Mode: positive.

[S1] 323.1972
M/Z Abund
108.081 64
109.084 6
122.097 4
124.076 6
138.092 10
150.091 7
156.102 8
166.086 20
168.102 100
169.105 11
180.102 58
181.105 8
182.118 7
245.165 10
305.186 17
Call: Best ion formula, uncertain: C17H27N2O4+. Estimated probability 0.64. Elutes at 3.1 min.
Peak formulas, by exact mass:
305.186 C17H25N2O3+
245.165 C15H21N2O+
182.118 C10H16NO2+
180.102 C10H14NO2+
168.102 C9H14NO2+
166.086 C9H12NO2+
156.102 C8H14NO2+
150.091 C9H12NO+
138.092 C8H12NO+
124.076 C7H10NO+
122.097 C8H12N+
108.081 C7H10N+

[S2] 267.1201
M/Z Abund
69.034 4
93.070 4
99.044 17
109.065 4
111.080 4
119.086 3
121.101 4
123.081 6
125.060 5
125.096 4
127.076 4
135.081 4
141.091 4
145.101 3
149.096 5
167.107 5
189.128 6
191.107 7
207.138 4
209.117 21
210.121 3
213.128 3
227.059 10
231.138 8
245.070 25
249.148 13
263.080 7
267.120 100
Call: Likely formula C12H20O5 ([M+Na]+, ion C12H20NaO5+). Estimated probability 0.84. Elutes at 3.1 min.
Peak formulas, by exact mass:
267.120 C12H20NaO5+ (precursor)
209.117 C12H17O3+
191.107 C12H15O2+
167.107 C10H15O2+
149.096 C10H13O+
145.101 C11H13+
141.091 C8H13O2+
135.081 C9H11O+
127.076 C7H11O2+
125.096 C8H13O+
125.060 C7H9O2+
123.081 C8H11O+
121.101 C9H13+
119.086 C9H11+
111.080 C7H11O+
109.065 C7H9O+
99.044 C5H7O2+
93.070 C7H9+
69.034 C4H5O+

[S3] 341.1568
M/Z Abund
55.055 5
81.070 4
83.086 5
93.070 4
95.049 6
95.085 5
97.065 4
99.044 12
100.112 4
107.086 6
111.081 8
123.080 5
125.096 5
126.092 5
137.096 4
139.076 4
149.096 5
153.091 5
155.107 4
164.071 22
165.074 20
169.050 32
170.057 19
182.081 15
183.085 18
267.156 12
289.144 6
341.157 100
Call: Best ion formula, uncertain: C15H26NaO7+. This ion alone may not settle the call. Estimated probability 0.71. Elutes at 3.1 min.
Peak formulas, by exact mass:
341.157 C15H26NaO7+ (precursor)
267.156 C13H24NaO4+
170.057 C8H10O4+•
169.050 C8H9O4+
155.107 C9H15O2+
153.091 C9H13O2+
149.096 C10H13O+
139.076 C8H11O2+
137.096 C9H13O+
125.096 C8H13O+
123.080 C8H11O+
111.081 C7H11O+
107.086 C8H11+
99.044 C5H7O2+
97.065 C6H9O+
95.085 C7H11+
95.049 C6H7O+
93.070 C7H9+
83.086 C6H11+
81.070 C6H9+
55.055 C4H7+

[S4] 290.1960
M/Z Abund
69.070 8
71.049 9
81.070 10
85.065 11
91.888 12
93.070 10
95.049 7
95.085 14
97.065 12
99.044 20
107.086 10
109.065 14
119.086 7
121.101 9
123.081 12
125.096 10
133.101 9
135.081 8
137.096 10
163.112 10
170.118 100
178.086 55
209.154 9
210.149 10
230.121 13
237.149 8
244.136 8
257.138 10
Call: Best ion formula, uncertain: C14H28NO5+. Estimated probability 0.85. Elutes at 3.1 min.
Peak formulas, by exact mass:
237.149 C14H21O3+
210.149 C12H20NO2+
209.154 C13H21O2+
170.118 C9H16NO2+
163.112 C11H15O+
137.096 C9H13O+
135.081 C9H11O+
133.101 C10H13+
125.096 C8H13O+
123.081 C8H11O+
121.101 C9H13+
119.086 C9H11+
109.065 C7H9O+
107.086 C8H11+
99.044 C5H7O2+
97.065 C6H9O+
95.085 C7H11+
95.049 C6H7O+
93.070 C7H9+
85.065 C5H9O+
81.070 C6H9+
71.049 C4H7O+
69.070 C5H9+

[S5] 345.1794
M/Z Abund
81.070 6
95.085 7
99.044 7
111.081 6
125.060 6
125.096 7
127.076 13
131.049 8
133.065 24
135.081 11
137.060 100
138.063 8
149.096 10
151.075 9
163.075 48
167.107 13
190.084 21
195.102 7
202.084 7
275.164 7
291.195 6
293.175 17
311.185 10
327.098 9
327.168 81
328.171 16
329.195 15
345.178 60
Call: Small ions: 151.075 C9H11O2+, 149.096 C10H13O+, 137.060 C8H9O2+, 135.081 C9H11O+, 127.076 C7H11O2+, 125.096 C8H13O+, 125.060 C7H9O2+, 111.081 C7H11O+, 99.044 C5H7O2+, 95.085 C7H11+, 81.070 C6H9+. Elutes at 3.1 min.

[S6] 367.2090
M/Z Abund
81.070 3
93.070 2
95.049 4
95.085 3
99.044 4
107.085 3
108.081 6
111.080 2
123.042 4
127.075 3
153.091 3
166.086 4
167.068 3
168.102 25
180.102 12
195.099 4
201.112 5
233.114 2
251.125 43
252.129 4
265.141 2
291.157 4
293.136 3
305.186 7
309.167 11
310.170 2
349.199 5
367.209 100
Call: Best ion formula, uncertain: C18H32NaO6+. A better scan would help confirm this. Estimated probability 0.75. Elutes at 3.2 min.
Peak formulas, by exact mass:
367.209 C18H32NaO6+ (precursor)
349.199 C18H30NaO5+
309.167 C15H26NaO5+
293.136 C14H22NaO5+
291.157 C15H24NaO4+
265.141 C13H22NaO4+
251.125 C12H20NaO4+
233.114 C12H18NaO3+
201.112 C10H17O4+
195.099 C9H16NaO3+
167.068 C7H12NaO3+
153.091 C9H13O2+
127.075 C7H11O2+
123.042 C5H8NaO2+
111.080 C7H11O+
107.085 C8H11+
99.044 C5H7O2+
95.085 C7H11+
95.049 C6H7O+
93.070 C7H9+
81.070 C6H9+

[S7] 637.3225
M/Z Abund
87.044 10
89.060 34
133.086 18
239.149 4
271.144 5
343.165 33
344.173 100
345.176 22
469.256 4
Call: Best ion formula, uncertain: C34H45N4O8+. This ion alone may not settle the call. Estimated probability 0.60. Elutes at 3.2 min.
Peak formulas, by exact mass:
344.173 C19H24N2O4+•
343.165 C19H23N2O4+
271.144 C16H19N2O2+
239.149 C10H23O6+
87.044 C4H7O2+

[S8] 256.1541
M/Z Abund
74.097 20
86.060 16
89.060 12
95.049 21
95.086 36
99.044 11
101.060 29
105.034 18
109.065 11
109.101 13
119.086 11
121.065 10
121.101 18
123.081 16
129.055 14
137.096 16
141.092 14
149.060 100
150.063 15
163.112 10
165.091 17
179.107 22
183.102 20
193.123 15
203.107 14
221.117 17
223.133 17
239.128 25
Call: Ion formula C13H22NO4+; adduct and structure open. Estimated probability 0.99. Elutes at 3.2 min.
Peak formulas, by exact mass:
239.128 C13H19O4+
221.117 C13H17O3+
203.107 C13H15O2+
193.123 C12H17O2+
183.102 C10H15O3+
179.107 C11H15O2+
165.091 C10H13O2+
163.112 C11H15O+
141.092 C8H13O2+
137.096 C9H13O+
129.055 C6H9O3+
123.081 C8H11O+
121.101 C9H13+
121.065 C8H9O+
119.086 C9H11+
109.101 C8H13+
109.065 C7H9O+
105.034 C7H5O+
101.060 C5H9O2+
99.044 C5H7O2+
95.086 C7H11+
95.049 C6H7O+
89.060 C4H9O2+

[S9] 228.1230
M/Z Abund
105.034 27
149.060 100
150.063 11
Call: [M+NH4]+ of C11H14O4, probably 2-(2-Hydroxyethoxy)ethyl benzoate, O=C(OCCOCCO)c1ccccc1. Estimated probability 0.82. Elutes at 3.2 min.
Structure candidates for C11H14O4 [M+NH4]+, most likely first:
2-(2-Hydroxyethoxy)ethyl benzoate, O=C(OCCOCCO)c1ccccc1 (0.82)
not listed (0.18)
Peak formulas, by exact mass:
149.060 C9H9O2+ (piece *CCOC(=O)c1ccccc1)
105.034 C7H5O+ benzoyl

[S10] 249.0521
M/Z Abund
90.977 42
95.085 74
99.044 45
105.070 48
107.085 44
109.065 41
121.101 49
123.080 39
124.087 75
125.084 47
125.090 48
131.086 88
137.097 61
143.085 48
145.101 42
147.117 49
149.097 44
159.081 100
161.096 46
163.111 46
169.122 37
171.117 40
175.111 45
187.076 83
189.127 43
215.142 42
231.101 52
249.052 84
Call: Best ion formula, uncertain: C11H14KO4+. A better scan would help confirm this. Estimated probability 0.76. Elutes at 3.2 min.
Peak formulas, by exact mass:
249.052 C11H14KO4+ (precursor)
159.081 C11H11O+
149.097 C10H13O+
137.097 C9H13O+
131.086 C10H11+
123.080 C8H11O+
121.101 C9H13+
109.065 C7H9O+
107.085 C8H11+
105.070 C8H9+
99.044 C5H7O2+
95.085 C7H11+

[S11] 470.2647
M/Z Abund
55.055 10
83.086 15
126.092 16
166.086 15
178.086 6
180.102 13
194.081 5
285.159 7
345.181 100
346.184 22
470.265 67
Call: Best ion formula, uncertain: C26H36N3O5+. Possibly formed in the source. Estimated probability 0.88. Elutes at 3.3 min.
Peak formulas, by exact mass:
470.265 C26H36N3O5+ (precursor)
345.181 C19H25N2O4+
285.159 C17H21N2O2+
194.081 C10H12NO3+
180.102 C10H14NO2+
178.086 C10H12NO2+
166.086 C9H12NO2+
126.092 C7H12NO+
83.086 C6H11+
55.055 C4H7+

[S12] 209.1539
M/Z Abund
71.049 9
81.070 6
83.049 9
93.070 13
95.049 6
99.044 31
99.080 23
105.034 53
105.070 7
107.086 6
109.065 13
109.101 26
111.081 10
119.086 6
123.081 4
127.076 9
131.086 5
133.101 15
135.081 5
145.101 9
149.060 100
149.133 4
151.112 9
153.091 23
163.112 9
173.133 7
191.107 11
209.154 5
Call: Likely formula C13H20O2 ([M+H]+, ion C13H21O2+). Estimated probability 0.88. Elutes at 3.3 min.
Peak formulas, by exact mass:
209.154 C13H21O2+ (precursor)
173.133 C13H17+
163.112 C11H15O+
153.091 C9H13O2+
151.112 C10H15O+
149.133 C11H17+
145.101 C11H13+
135.081 C9H11O+
133.101 C10H13+
131.086 C10H11+
127.076 C7H11O2+
123.081 C8H11O+
119.086 C9H11+
111.081 C7H11O+
109.101 C8H13+
109.065 C7H9O+
107.086 C8H11+
105.070 C8H9+
105.034 C7H5O+
99.080 C6H11O+
99.044 C5H7O2+
95.049 C6H7O+
93.070 C7H9+
83.049 C5H7O+
81.070 C6H9+
71.049 C4H7O+

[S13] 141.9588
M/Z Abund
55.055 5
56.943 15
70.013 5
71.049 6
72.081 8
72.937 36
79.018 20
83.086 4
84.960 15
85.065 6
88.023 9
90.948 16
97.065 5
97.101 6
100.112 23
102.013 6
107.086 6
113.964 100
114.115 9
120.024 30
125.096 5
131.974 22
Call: Probably not a sample metabolite as such: iron adduct ion, FeC3H4NO2+. Estimated probability 0.97. Elutes at 3.3 min.

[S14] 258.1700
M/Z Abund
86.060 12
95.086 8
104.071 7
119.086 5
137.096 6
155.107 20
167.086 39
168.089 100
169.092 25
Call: Ion formula C13H24NO4+; adduct and structure open. A better scan would help confirm this. Much of the strong signal is not assigned to this ion. Elutes at 3.4 min.

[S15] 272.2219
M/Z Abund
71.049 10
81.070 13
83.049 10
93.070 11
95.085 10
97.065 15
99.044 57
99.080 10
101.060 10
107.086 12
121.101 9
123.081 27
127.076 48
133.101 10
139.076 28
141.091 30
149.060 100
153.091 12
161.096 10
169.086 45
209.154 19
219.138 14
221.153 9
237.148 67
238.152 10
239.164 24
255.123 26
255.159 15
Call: Best ion formula, uncertain: C15H30NO3+. Elutes at 3.4 min.

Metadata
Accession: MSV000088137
